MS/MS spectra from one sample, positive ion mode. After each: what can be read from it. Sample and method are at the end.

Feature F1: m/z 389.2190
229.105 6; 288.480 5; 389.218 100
Ion formula probably C23H30N2NaO2+. This scan alone may not settle the call. It comes off at 5.4 min.

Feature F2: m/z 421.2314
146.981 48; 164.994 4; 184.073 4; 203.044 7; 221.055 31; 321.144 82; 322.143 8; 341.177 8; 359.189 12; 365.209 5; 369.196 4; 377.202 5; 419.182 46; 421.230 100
Likely Tri(butoxyethyl)phosphate, CCCCOCCOP(=O)(OCCOCCCC)OCCOCCCC (C18H39O7P, [M+Na]+). It comes off at 6.7 min.
Peak assignments: 146.981 C2H5NaO4P+ | 203.044 C6H13NaO4P+ | 221.055 C6H15NaO5P+ | 321.144 C12H27NaO6P+ | 365.209 C17H34O6P+ (CH5NaO lost) | 421.230 precursor
Chance of each structure for C18H39O7P [M+Na]+: 0.88 Tri(butoxyethyl)phosphate, CCCCOCCOP(=O)(OCCOCCCC)OCCOCCCC | 0.12 not listed

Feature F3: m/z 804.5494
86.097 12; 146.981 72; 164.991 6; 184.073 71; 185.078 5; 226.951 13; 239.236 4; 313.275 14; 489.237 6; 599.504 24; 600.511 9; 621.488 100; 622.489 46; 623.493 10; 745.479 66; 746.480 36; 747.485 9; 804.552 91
Tentatively the lipid PC 36:4 (C44H80NO8P, [M+Na]+). It comes off at 9.3 min.
Peak assignments: 86.097 C5H12N+ | 146.981 C2H5NaO4P+ | 164.991 C2H7NaO5P+ | 489.237 C25H39NaO6P+ | 745.479 C41H71NaO8P+ (C3H9N lost) | 746.480 C41H72NaO8P+• | 804.552 precursor

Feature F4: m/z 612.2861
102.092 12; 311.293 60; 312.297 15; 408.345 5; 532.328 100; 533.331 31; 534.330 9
Mass differences fit SO3 to 532.328. Small ions: 102.092 C5H12NO+. It comes off at 7.5 min.

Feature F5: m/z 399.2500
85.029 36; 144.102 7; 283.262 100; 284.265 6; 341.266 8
The ion is C18H40O7P+. Another ion of the same compound would help confirm this. Much of the strong signal is not assigned to this ion. It comes off at 6.8 min.

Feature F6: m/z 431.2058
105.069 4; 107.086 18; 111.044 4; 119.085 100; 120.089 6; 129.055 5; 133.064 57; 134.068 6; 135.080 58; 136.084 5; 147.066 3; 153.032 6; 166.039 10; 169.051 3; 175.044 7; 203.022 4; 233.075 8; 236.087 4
Likely formula C24H30O7 ([M+H]+, ion C24H31O7+). It comes off at 5.7 min.
Peak assignments: 107.086 C8H11+ | 111.044 C6H7O2+ | 119.085 C9H11+ | 129.055 C6H9O3+ | 133.064 C9H9O+ | 135.080 C9H11O+

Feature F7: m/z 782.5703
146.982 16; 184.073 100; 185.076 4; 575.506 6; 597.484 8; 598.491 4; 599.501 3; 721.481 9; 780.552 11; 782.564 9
Ion formula probably C44H81NO8P+. It comes off at 9.6 min.
Peak assignments: 184.073 C5H15NO4P+ | 575.506 C37H67O4+ | 782.564 precursor

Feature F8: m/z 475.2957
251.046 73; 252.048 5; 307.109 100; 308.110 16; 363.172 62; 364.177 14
Likely formula C28H43O4P ([M+H]+, ion C28H44O4P+). Class: Organic phosphoric acids and derivatives. It comes off at 7.8 min.
Peak assignments: 251.046 C12H12O4P+ | 307.109 C16H20O4P+ | 363.172 C20H28O4P+
Chance of each structure for C28H43O4P [M+H]+: 0.30 bis(2,4-ditert-butylphenyl) hydrogen phosphate, CC(C)(C)c1ccc(OP(=O)(O)Oc2ccc(C(C)(C)C)cc2C(C)(C)C)c(C(C)(C)C)c1 | 0.07 bis(2,6-ditert-butylphenyl) hydrogen phosphate, CC(C)(C)c1cccc(C(C)(C)C)c1OP(=O)(O)Oc1c(C(C)(C)C)cccc1C(C)(C)C | 0.04 CC(C)(C)CC(C)(C)c1ccc(OP(=O)(O)Oc2ccc(C(C)(C)CC(C)(C)C)cc2)cc1 | 0.03 bis(3,5-ditert-butylphenyl) hydrogen phosphate, CC(C)(C)c1cc(OP(=O)(O)Oc2cc(C(C)(C)C)cc(C(C)(C)C)c2)cc(C(C)(C)C)c1 | 0.56 not listed

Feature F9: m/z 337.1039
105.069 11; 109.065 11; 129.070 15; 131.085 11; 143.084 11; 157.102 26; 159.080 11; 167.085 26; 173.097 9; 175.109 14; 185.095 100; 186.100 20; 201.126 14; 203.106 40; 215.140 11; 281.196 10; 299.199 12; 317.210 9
Ion formula probably C15H22KO6+. It comes off at 5.6 min.
Peak assignments: 105.069 C8H9+ | 109.065 C7H9O+ | 129.070 C10H9+ | 131.085 C10H11+ | 157.102 C12H13+ | 159.080 C11H11O+ | 167.085 C13H11+ | 173.097 C12H13O+ | 185.095 C13H13O+ | 201.126 C14H17O+ | 203.106 C13H15O2+
Chance of each structure for C15H22O6 [M+K]+: 0.16 C=C(C(=O)OC)C1C(O)CC2(C)C(O)CCC(=O)C2C1O | 0.84 not listed

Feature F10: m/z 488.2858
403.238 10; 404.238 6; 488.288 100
Ion formula probably C28H39N3NaO3+. This scan alone may not settle the call. It comes off at 5.1 min.
Peak assignments: 403.238 C26H31N2O2+ (C2H8NNaO lost) | 488.288 precursor

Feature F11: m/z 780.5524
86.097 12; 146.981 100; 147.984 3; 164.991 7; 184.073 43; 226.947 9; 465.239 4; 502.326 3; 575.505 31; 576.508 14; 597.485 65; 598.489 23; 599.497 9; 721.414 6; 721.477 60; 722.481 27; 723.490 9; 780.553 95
Tentatively the lipid PC 34:2 (C42H80NO8P, [M+Na]+). It comes off at 9.9 min.
Peak assignments: 86.097 C5H12N+ | 146.981 C2H5NaO4P+ | 164.991 C2H7NaO5P+ | 575.505 C37H67O4+ | 721.477 C39H71NaO8P+ (C3H9N lost) | 723.490 C39H73NaO8P+ (C3H7N lost) | 780.553 precursor

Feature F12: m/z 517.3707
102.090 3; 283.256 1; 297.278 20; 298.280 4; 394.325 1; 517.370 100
Ion formula probably C26H54NaO8+. Another ion of the same compound would help confirm this. It comes off at 7.2 min.
Peak assignments: 297.278 C19H37O2+ | 517.370 precursor

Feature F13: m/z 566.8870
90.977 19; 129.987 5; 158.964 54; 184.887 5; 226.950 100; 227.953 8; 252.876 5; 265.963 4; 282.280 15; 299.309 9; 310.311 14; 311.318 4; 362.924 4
Reads as inorganic or metal-containing ion. It comes off at 9.9 min.

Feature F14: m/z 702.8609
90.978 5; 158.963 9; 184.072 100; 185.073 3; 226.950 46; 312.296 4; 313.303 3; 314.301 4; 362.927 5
Likely salt cluster ion: C7H14O21P2Na9+. This scan alone may not settle the call. It comes off at 9.5 min.

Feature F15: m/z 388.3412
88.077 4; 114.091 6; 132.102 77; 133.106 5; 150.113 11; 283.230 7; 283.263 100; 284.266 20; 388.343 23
Likely 2-[bis(2-hydroxyethyl)amino]ethyl hexadecanoate, CCCCCCCCCCCCCCCC(=O)OCCN(CCO)CCO or a close isomer (C22H45NO4, [M+H]+). It comes off at 6.7 min.
Peak assignments: 114.091 C6H12NO+ | 132.102 C6H14NO2+ | 150.113 C6H16NO3+ | 283.263 C18H35O2+ | 388.343 precursor
Chance of each structure for C22H45NO4 [M+H]+: 0.71 2-[bis(2-hydroxyethyl)amino]ethyl hexadecanoate, CCCCCCCCCCCCCCCC(=O)OCCN(CCO)CCO | 0.29 not listed

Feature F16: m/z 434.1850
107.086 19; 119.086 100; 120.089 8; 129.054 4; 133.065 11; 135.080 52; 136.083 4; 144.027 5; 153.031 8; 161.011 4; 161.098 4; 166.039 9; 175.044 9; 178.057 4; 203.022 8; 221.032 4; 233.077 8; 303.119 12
Small ions: 119.086 C9H11+, 107.086 C8H11+. It comes off at 5.7 min.

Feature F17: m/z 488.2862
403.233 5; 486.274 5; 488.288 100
Ion formula probably C28H39N3NaO3+. This scan alone may not settle the call. It comes off at 5.0 min.

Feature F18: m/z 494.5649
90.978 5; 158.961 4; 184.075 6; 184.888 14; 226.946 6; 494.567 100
Reads as inorganic or metal-containing ion. It comes off at 8.6 min.

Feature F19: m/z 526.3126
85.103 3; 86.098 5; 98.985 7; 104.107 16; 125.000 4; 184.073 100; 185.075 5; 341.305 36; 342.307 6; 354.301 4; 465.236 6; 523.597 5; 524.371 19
Probably LPS 18:0, C24H48NO9P, as [M+H]+. It comes off at 7.0 min.
Peak assignments: 98.985 H4O4P+ | 104.107 C5H14NO+ | 125.000 C2H6O4P+ | 184.073 C5H15NO4P+ | 341.305 C21H41O3+ | 354.301 C21H40NO3+

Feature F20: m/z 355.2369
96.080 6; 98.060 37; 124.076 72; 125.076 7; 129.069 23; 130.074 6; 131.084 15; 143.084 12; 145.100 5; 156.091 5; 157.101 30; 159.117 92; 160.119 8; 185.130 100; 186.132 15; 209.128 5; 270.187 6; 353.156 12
Ion formula probably C22H31N2O2+. It comes off at 5.1 min.
Peak assignments: 96.080 C6H10N+ | 98.060 C5H8NO+ | 124.076 C7H10NO+ | 129.069 C10H9+ | 145.100 C11H13+ | 157.101 C12H13+ | 159.117 C12H15+ | 209.128 C11H17N2O2+

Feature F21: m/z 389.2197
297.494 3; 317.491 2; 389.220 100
Ion formula probably C21H25N8+. This scan alone may not settle the call. It comes off at 5.4 min.

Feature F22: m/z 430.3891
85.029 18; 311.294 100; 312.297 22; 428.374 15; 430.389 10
[M]+ of C25H52NO4; a weak lead is bis(2-hydroxyethyl)-methyl-(2-octadecanoyloxyethyl)azanium, CCCCCCCCCCCCCCCCCC(=O)OCC[N+](C)(CCO)CCO or something close to it. This scan alone may not settle the call. It comes off at 7.4 min.
Peak assignments: 311.294 C20H39O2+ | 430.389 precursor
Chance of each structure: 0.56 bis(2-hydroxyethyl)-methyl-(2-octadecanoyloxyethyl)azanium, CCCCCCCCCCCCCCCCCC(=O)OCC[N+](C)(CCO)CCO as [M]+ | 0.03 2-(2-prop-2-enoxyethoxy)ethyl octadecanoate, C=CCOCCOCCOC(=O)CCCCCCCCCCCCCCCCC as [M+NH4]+ | 0.03 2-[2-[2-(methylamino)ethoxy]ethoxy]ethyl octadecanoate, CCCCCCCCCCCCCCCCCC(=O)OCCOCCOCCNC as [M+H]+ | 0.38 not listed

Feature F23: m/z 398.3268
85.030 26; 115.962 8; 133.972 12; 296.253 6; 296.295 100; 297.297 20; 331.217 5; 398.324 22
The ion is C23H44NO4+. Class: Fatty Acyls. This scan alone may not settle the call. It comes off at 6.4 min.
Peak assignments: 296.295 C19H38NO+ | 398.324 precursor

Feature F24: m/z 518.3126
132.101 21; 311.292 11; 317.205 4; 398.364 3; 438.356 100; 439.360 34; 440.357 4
Likely formula C24H49NO7S ([M+Na]+, ion C24H49NNaO7S+). It comes off at 7.5 min.
Peak assignments: 132.101 C6H14NO2+ | 311.292 C20H39O2+ | 438.356 C24H49NNaO4+ (SO3 lost)
Chance of each structure for C24H49NO7S [M+Na]+: 0.21 CCCCCCCCCCCCCCCCCC(=O)OCCN(CCO)CCOS(=O)(=O)O (in silico) | 0.79 not listed

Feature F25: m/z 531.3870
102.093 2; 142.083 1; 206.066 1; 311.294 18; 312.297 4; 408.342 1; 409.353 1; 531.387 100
Likely formula C27H56O8 ([M+Na]+, ion C27H56NaO8+). Class: Organooxygen compounds. Another ion of the same compound would help confirm this. It comes off at 7.6 min.
Peak assignments: 311.294 C20H39O2+ | 531.387 precursor

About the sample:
Species: Mus musculus
Acquired on: impact
Preparation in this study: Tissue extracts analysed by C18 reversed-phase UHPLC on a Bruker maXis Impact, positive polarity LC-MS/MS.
Material: vagina
Method: C18 RP-UHPLC positive maXis Impact
Accession: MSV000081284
